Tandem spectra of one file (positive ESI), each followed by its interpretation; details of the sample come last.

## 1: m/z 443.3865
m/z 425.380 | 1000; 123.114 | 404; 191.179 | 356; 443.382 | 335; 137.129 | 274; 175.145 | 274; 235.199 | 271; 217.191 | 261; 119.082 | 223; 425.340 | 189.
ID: C30H51O2+; most likely C30H50O2 as [M+H]+. No structure assigned. Much of the strong signal is not assigned to this ion. It comes off at 7.2 min.

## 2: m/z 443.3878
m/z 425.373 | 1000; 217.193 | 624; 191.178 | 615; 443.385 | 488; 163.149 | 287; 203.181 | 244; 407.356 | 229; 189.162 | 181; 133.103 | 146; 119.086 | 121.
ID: Ion formula C30H51O2+; adduct and structure open. It comes off at 7.3 min.

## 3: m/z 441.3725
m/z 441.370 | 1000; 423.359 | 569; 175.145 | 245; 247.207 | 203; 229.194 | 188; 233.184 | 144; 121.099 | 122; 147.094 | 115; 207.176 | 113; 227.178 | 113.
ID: Best ion formula, uncertain: C30H49O2+. Estimated probability 0.88. It comes off at 6.3 min.
Peaks: 227.178 C17H23+; 229.194 C17H25+; 247.207 C17H27O+; 423.359 C30H47O+; 441.370 C30H49O2+ (precursor)

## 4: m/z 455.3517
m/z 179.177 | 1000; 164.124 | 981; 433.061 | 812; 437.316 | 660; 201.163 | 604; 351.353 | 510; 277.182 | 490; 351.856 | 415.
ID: Best ion formula, uncertain: C30H47O3+. It comes off at 5.5 min.

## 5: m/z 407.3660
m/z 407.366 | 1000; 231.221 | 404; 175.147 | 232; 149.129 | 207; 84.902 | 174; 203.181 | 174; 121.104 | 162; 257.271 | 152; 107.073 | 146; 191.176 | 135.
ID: Best ion formula, uncertain: C30H47+. A better scan would help confirm this. It comes off at 7.2 min.

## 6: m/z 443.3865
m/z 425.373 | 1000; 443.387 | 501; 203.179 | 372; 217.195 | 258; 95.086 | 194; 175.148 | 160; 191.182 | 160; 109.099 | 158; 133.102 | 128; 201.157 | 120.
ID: C30H51O2+; most likely C30H50O2 as [M+H]+. No structure assigned. It comes off at 7.3 min.

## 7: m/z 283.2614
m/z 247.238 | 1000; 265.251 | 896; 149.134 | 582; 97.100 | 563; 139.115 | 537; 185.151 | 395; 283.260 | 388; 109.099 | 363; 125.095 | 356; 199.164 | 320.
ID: Ion formula C18H35O2+; adduct and structure open. A better scan would help confirm this. Much of the strong signal is not assigned to this ion. It comes off at 6.4 min.

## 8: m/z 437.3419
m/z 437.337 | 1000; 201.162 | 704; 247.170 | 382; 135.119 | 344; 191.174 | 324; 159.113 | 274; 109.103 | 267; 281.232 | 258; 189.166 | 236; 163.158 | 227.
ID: Ion formula C30H45O2+; adduct and structure open. Much of the strong signal is not assigned to this ion. It comes off at 6.7 min.

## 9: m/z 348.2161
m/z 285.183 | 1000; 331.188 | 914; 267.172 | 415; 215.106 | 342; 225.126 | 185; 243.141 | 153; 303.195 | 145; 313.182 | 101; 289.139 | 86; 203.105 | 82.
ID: Likely Carnosol, CC(C)c1cc2c(c(O)c1O)C13CCCC(C)(C)C1CC2OC3=O or a close isomer (C20H26O4, [M+NH4]+). Estimated probability 0.80. It comes off at 5.6 min.
Ranked candidates for C20H26O4 [M+NH4]+: Carnosol, CC(C)c1cc2c(c(O)c1O)C13CCCC(C)(C)C1CC2OC3=O 0.49; CC(C)c1cc(O)c2c(c1O)C1CC3C(C)(C)CCCC23C(=O)O1 0.12; CC(C)c1c(O)cc2c(c1O)C1CC3C(C)(C)CCCC23C(=O)O1 0.05; not listed 0.34
Peaks: 215.106 C14H15O2+; 267.172 C19H23O+; 285.183 C19H25O2+; 303.195 C19H27O3+; 313.182 C20H25O3+; 331.188 C20H27O4+

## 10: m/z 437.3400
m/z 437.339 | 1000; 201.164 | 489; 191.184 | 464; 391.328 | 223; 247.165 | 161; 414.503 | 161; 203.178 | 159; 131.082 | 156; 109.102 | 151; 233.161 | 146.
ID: Ion formula C30H45O2+; adduct and structure open. It comes off at 6.7 min.

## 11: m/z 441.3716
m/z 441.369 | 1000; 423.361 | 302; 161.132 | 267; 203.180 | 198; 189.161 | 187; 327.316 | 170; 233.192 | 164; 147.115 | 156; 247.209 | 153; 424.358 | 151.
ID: Ion formula C30H49O2+; adduct and structure open. It comes off at 6.4 min.

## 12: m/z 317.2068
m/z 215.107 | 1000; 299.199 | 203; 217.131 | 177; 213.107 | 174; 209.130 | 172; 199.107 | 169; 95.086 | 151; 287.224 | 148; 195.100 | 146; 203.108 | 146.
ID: Tentative formulas, best first: C15H29N2O5+, score 0.63. If right, neutral C15H28N2O5, [M+H]+. Assuming C15H29N2O5+: assigned ions: 203.108 C13H15O2+, 199.107 C9H15N2O3+, 95.086 C7H11+. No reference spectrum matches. It comes off at 5.9 min.

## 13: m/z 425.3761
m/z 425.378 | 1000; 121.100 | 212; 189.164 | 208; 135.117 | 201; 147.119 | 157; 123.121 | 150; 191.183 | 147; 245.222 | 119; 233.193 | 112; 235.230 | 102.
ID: Ion formula C30H49O+; adduct and structure open. It comes off at 6.3 min.

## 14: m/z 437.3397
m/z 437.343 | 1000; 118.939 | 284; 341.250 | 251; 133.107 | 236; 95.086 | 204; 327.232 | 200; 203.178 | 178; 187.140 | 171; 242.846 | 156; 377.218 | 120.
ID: Ion formula C30H45O2+; adduct and structure open. A better scan would help confirm this. It comes off at 7.3 min.

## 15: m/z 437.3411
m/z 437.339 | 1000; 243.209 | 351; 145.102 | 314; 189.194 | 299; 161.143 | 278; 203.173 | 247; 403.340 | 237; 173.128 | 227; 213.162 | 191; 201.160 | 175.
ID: Best ion formula, uncertain: C30H45O2+. It comes off at 5.9 min.

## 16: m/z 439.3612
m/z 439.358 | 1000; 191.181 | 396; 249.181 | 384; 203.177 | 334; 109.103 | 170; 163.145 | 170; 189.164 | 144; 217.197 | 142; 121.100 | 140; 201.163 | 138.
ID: Ion formula C30H47O2+; adduct and structure open. A better scan would help confirm this. It comes off at 6.9 min.

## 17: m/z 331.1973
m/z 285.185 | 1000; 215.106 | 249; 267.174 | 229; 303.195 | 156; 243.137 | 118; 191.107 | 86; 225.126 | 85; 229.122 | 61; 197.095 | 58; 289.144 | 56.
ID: Reads as calcium adduct ion (CaC16H35O2S+). Estimated probability 0.66. It comes off at 5.5 min.

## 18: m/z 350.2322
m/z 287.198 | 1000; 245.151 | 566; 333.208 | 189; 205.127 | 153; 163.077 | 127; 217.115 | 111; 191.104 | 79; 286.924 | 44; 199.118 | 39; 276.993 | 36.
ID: Tentatively Carnosic acid, CC(C)c1cc2c(c(O)c1O)C1(C(=O)O)CCCC(C)(C)C1CC2 (C20H28O4, [M+NH4]+). A better scan would help confirm this. Estimated probability 0.67. It comes off at 6.0 min.
Ranked candidates for C20H28O4 [M+NH4]+: Carnosic acid, CC(C)c1cc2c(c(O)c1O)C1(C(=O)O)CCCC(C)(C)C1CC2 0.67; CC(C)c1cc(O)c2c(c1O)CCC1C(C)(C)CCCC21C(=O)O 0.06; CC(C)c1cc2c(c(O)c1O)C1(OC=O)CCCC(C)(C)C1CC2 0.05; not listed 0.22
Peaks: 245.151 C16H21O2+; 287.198 C19H27O2+; 333.208 C20H29O4+

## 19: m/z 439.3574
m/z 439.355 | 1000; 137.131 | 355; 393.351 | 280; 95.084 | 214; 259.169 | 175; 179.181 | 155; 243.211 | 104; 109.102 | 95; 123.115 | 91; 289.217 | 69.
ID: Ion formula C30H47O2+; adduct and structure open. Estimated probability 1.00. It comes off at 7.0 min.
Peaks: 109.102 C8H13+; 243.211 C18H27+; 259.169 C17H23O2+; 289.217 C19H29O2+; 393.351 C29H45+; 439.355 C30H47O2+ (precursor)

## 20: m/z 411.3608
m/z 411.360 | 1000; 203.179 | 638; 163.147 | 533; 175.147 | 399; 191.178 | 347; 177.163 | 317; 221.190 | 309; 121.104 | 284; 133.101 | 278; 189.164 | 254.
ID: Best ion formula, uncertain: C29H47O+. Estimated probability 0.83. It comes off at 7.1 min.
Ranked candidates: CC1(C)CCC2(O)CCC3(C)C(=CCC4C5(C)CCC(O)C(C)(C)C5CCC43C)C2C1 as [M+H-H2O]+ 0.21; CC1(C)CCC2=C(C1)C1=CCC3C4(C)CCC(O)C(C)(C)C4CCC3(C)C1(C)CC2 as [M+H]+ 0.12; CC1CCC2(C)C(CCC3(C)C2CC=C2C4C(C)CCCC4(C=O)CCC23C)C1C as [M+H]+ 0.08; not listed 0.59
Peaks: 133.101 C10H13+; 163.147 C12H19+; 175.147 C13H19+; 177.163 C13H21+; 189.164 C14H21+; 191.178 C14H23+; 203.179 C15H23+; 221.190 C15H25O+; 411.360 C29H47O+ (precursor)

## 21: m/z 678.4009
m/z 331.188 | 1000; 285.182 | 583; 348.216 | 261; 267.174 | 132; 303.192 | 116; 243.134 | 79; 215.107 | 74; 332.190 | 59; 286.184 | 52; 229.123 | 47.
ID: [2M+NH4]+ of C20H26O4; a weak lead is Carnosol, CC(C)c1cc2c(c(O)c1O)C13CCCC(C)(C)C1CC2OC3=O or something close to it. Another ion of the same compound would help confirm this. Estimated probability 0.55. It comes off at 5.5 min.
Peaks: 215.107 C14H15O2+; 229.123 C15H17O2+; 267.174 C19H23O+; 285.182 C19H25O2+; 331.188 C20H27O4+; 348.216 C20H30NO4+

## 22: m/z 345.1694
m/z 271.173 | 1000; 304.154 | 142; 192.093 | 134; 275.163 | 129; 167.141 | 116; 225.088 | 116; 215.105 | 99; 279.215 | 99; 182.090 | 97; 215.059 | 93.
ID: Best ion formula, uncertain: C20H25O5+. A better scan would help confirm this. Much of the strong signal is not assigned to this ion. It comes off at 5.6 min.

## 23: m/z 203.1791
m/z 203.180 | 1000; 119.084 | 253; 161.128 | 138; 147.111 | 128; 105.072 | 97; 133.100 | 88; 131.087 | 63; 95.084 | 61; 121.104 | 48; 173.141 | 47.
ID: Ion formula C15H23+; adduct and structure open. It comes off at 6.2 min.

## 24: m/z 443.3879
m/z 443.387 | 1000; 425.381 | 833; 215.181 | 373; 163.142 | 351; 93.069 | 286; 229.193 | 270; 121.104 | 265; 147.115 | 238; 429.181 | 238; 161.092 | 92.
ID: Ion formula C30H51O2+; adduct and structure open. It comes off at 7.2 min.

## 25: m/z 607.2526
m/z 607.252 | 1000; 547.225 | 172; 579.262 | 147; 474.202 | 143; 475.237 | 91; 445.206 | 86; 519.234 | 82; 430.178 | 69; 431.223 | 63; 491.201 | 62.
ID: Precursor loses C6H8O6 to 431.223. Formula: undetermined. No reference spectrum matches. It comes off at 6.8 min.

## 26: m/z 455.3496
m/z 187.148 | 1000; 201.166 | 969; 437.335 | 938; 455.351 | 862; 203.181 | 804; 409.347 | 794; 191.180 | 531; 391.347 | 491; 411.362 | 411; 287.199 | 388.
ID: Ion formula C30H47O3+; adduct and structure open. It comes off at 6.9 min.

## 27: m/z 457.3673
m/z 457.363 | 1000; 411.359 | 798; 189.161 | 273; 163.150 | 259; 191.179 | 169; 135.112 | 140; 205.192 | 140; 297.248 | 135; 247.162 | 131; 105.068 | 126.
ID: C30H49O3+; most likely C30H48O3 as [M+H]+. No structure assigned. It comes off at 7.0 min.

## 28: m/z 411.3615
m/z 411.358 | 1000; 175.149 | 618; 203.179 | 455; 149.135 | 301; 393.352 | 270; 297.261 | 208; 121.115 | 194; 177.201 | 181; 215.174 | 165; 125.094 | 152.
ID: Ion formula C29H47O+; adduct and structure open. It comes off at 7.1 min.

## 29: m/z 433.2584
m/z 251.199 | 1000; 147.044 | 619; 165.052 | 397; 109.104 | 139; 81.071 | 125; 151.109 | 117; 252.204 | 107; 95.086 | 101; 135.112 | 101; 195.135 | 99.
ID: Best ion formula, uncertain: C25H37O6+. A better scan would help confirm this. Estimated probability 0.78. It comes off at 5.6 min.
Peaks: 81.071 C6H9+; 95.086 C7H11+; 147.044 C9H7O2+; 251.199 C16H27O2+

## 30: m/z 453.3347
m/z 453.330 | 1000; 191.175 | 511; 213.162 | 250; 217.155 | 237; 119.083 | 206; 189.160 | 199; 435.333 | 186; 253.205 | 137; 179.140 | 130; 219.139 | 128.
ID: Formula: undetermined. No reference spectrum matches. It comes off at 5.8 min.

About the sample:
Sample origin: Rosmarinus officinalis
Instrument: Maxis II qTOF
Run details: setting: plant zone 2; method: Maxis II qTOF; material: leaf
Project: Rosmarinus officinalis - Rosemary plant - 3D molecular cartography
